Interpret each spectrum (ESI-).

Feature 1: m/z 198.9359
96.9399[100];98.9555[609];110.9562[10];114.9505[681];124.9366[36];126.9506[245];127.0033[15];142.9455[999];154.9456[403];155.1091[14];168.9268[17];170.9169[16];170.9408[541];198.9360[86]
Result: Likely inorganic or metal-containing ion. Eluted at 34 s. Collision energy 40.

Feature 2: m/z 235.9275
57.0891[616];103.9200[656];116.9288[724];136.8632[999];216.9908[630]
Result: Likely inorganic or metal-containing ion. Eluted at 35 s. Collision energy 40.

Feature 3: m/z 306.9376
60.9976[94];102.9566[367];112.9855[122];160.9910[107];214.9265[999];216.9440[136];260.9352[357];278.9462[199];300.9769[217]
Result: Likely inorganic or metal-containing ion. The spectrum may be mixed. Eluted at 36 s. Collision energy 40.

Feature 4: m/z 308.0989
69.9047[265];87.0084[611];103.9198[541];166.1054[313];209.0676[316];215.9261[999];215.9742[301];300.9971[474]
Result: Tentative composition C11H18NO9-. This scan alone may not settle the call. Much of the strong signal is not assigned to this ion. The spectrum may be mixed. Eluted at 36 s. Collision energy 40.

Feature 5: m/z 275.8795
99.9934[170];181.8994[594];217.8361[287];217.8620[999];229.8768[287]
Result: Likely inorganic or metal-containing ion. Eluted at 37 s. Collision energy 40.

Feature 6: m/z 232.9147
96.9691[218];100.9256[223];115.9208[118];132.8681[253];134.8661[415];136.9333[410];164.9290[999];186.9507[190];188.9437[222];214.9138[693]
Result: Likely inorganic or metal-containing ion. The spectrum may be mixed. Eluted at 38 s. Collision energy 40.

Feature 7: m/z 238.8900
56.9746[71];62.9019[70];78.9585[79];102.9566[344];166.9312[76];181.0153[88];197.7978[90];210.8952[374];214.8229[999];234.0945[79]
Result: Likely inorganic or metal-containing ion. This scan alone may not settle the call. The spectrum may be mixed. Eluted at 38 s. Collision energy 40.

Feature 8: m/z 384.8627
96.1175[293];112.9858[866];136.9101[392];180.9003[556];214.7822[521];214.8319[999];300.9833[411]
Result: Likely inorganic or metal-containing ion. The spectrum may be mixed. Eluted at 38 s. Collision energy 40.

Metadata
Species: Triticum aestivum
Acquired on: Thermo Q Exactive HF-X Orbitrap
Study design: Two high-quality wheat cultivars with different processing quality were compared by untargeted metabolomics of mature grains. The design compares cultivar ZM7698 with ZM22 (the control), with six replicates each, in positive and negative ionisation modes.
Run details: material: grain; extract: 80% methanol; strain: Zhoumai 22; method: negative polarity, C18; cultivar: ZM22
Data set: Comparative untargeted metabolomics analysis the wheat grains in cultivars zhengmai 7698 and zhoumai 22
